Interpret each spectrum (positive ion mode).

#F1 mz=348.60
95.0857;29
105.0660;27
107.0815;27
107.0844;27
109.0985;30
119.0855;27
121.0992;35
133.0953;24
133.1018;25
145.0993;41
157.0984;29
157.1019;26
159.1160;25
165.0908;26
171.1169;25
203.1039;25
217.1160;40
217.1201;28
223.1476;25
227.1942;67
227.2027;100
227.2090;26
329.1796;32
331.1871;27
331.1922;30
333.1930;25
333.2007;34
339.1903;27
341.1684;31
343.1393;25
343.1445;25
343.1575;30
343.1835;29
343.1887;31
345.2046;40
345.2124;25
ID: Low-mass fragments fit 119.0855 C9H11+, 107.0815 C3H11N2O2+, 105.0660 C3H9N2O2+, 95.0857 C7H11+. No confident formula. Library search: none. Elutes at 640 s.

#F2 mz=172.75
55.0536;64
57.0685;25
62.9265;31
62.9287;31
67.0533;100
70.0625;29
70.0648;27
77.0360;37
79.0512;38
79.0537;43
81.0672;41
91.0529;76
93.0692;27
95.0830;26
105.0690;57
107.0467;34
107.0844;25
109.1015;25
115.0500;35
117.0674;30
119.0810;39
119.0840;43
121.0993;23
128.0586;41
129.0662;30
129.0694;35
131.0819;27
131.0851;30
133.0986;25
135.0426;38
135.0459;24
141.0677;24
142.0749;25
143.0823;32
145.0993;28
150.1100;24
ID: No confident formula. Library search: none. Elutes at 641 s.

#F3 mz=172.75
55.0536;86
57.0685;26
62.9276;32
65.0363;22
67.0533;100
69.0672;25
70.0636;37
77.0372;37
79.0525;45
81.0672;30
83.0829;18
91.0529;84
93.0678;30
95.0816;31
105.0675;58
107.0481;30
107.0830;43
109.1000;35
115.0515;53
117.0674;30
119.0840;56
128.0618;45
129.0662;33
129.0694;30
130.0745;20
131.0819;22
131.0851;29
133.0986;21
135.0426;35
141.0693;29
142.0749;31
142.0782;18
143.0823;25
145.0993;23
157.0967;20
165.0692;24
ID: No confident formula. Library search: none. Elutes at 641 s.

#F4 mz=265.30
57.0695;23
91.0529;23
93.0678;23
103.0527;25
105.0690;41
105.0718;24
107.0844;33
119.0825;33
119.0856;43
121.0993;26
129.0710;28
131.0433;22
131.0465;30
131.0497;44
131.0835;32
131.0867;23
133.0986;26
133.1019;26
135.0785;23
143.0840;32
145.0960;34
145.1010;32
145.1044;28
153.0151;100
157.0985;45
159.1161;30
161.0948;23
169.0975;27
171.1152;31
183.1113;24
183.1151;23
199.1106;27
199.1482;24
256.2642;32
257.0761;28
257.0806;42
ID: Low-mass fragments fit 57.0695 C4H9+. No confident formula. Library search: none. Elutes at 641 s.

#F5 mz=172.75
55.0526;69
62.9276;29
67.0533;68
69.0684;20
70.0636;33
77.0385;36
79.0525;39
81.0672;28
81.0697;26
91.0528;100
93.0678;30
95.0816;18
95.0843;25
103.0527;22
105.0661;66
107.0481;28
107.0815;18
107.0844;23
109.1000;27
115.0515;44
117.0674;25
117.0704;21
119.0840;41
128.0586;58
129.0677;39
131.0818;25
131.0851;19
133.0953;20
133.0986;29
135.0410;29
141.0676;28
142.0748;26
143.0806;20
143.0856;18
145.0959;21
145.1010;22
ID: No confident formula. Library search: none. Elutes at 642 s.

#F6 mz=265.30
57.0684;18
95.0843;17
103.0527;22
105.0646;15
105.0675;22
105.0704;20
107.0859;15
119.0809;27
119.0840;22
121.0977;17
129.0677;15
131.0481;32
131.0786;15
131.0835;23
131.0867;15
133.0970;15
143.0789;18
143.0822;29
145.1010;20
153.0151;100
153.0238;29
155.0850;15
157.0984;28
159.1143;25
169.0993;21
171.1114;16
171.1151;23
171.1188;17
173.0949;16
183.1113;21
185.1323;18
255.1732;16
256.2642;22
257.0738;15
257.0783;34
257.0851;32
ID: No confident formula. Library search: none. Elutes at 642 s.

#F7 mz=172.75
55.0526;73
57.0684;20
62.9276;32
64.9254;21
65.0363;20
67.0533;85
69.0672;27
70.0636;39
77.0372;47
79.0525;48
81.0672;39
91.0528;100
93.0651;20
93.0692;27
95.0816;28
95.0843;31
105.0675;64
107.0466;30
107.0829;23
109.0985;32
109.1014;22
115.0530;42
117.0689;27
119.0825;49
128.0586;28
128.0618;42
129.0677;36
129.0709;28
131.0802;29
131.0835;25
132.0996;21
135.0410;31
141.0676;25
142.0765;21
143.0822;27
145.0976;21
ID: No confident formula. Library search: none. Elutes at 643 s.

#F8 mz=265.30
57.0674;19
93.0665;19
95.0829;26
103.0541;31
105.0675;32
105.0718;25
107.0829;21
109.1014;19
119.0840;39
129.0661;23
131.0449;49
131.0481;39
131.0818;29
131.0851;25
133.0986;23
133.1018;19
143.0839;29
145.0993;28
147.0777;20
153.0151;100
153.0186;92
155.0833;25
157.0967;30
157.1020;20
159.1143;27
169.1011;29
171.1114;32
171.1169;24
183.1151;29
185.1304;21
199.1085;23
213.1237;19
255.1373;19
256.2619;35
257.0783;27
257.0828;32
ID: No confident formula. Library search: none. Elutes at 643 s.

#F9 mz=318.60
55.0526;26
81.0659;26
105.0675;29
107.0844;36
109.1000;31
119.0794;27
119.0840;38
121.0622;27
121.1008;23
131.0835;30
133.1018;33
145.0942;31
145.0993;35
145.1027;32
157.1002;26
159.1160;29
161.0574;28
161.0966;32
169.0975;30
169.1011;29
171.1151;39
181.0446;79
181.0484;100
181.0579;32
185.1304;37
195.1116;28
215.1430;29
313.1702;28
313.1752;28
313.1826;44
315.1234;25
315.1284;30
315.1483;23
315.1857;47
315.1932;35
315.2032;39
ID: No confident formula. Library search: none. Elutes at 643 s.

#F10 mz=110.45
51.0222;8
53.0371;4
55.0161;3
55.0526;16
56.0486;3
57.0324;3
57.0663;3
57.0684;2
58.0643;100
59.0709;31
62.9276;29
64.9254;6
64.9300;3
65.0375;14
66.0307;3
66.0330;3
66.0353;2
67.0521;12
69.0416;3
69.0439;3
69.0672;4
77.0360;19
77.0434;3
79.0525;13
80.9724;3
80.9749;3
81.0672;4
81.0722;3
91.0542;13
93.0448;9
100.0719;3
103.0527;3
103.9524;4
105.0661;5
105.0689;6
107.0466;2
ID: No confident formula. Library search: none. Elutes at 643 s.

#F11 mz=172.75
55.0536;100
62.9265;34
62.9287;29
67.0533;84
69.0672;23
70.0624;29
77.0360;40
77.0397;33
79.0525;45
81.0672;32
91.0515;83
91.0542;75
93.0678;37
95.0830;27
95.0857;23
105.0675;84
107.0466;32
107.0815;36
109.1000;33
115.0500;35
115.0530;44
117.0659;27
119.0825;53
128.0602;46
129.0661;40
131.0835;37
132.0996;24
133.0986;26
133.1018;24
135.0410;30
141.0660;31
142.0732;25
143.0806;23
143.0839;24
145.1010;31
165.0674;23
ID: No confident formula. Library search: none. Elutes at 643 s.

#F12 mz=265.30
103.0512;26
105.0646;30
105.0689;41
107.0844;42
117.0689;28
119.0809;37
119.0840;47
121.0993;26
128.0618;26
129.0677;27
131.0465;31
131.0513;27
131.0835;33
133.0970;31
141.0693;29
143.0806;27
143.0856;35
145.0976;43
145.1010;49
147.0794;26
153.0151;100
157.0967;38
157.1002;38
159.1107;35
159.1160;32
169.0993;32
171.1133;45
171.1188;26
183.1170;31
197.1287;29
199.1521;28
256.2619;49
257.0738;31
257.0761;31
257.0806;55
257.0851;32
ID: No confident formula. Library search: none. Elutes at 644 s.

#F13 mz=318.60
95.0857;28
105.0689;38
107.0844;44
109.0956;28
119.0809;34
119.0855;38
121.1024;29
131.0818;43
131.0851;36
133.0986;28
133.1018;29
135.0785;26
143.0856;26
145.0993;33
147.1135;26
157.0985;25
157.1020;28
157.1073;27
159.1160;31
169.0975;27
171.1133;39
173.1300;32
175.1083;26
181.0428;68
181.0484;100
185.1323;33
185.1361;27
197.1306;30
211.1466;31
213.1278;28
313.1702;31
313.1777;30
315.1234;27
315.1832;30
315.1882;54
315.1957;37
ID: Low-mass fragments fit 95.0857 C7H11+. No confident formula. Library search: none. Elutes at 644 s.

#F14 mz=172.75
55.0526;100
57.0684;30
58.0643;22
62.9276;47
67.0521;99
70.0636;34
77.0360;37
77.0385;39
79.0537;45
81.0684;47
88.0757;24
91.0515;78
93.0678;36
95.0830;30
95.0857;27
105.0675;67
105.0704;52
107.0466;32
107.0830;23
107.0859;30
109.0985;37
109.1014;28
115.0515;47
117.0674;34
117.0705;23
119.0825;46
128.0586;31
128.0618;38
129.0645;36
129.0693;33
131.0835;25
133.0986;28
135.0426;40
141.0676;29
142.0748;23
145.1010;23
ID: No confident formula. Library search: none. Elutes at 644 s.

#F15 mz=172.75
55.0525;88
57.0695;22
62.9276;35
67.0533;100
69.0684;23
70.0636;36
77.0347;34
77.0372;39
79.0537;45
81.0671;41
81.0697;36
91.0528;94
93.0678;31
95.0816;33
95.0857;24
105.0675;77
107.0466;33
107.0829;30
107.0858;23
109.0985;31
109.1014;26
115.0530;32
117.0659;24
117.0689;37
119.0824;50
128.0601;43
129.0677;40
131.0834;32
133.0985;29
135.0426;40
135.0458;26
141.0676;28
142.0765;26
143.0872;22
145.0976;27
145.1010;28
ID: No confident formula. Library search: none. Elutes at 645 s.

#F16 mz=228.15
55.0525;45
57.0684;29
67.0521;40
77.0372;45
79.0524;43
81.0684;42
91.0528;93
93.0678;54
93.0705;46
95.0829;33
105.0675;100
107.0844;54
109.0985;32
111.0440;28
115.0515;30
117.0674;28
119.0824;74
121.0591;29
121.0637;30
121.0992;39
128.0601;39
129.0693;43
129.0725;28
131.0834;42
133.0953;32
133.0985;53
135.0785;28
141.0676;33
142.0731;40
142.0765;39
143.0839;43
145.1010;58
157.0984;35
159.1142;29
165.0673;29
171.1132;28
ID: Low-mass fragments fit 145.1010 C11H13+. No confident formula. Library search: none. Elutes at 645 s.

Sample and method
Source given for the study: Water
Study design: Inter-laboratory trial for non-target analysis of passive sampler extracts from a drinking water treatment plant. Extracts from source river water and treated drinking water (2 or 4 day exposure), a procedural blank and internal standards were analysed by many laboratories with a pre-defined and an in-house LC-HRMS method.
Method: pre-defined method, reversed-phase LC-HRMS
Material: river water passive sampler extract
